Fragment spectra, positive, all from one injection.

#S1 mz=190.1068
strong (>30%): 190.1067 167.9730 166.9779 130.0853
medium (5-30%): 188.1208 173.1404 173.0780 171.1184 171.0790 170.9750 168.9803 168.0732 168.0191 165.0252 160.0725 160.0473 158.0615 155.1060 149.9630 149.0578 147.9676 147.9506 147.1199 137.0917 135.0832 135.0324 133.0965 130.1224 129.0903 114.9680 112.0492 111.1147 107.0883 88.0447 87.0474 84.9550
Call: The ion is C8H16NO4+. A better scan would help confirm this. Much of the strong signal is not assigned to this ion. RT 2.2 min.

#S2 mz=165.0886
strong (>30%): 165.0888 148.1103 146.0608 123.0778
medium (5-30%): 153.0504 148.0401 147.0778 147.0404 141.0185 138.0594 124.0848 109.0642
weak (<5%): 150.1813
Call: Ion formula probably C8H14NaO2+. A better scan would help confirm this. RT 2.2 min.

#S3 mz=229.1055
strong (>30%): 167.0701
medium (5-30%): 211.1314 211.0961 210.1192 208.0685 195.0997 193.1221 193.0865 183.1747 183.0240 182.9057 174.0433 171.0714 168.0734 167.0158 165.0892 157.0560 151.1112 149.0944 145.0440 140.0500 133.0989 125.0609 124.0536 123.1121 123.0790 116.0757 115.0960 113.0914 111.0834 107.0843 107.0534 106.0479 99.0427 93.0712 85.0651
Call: Precursor loses CH2O2 + H2O to 165.0892. Small ions: 85.0651 C5H9O+. Formula: undetermined. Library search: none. RT 2.3 min.

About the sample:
Listed for the study as a whole: Homo sapiens, environmental samples
MS platform: maXis
Preparation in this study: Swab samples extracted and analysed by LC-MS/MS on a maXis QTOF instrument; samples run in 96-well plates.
Sample: material: house floor surface
Data set: Amazon skin and environmental samples
Keywords: Amazon, skin, environment
Accession: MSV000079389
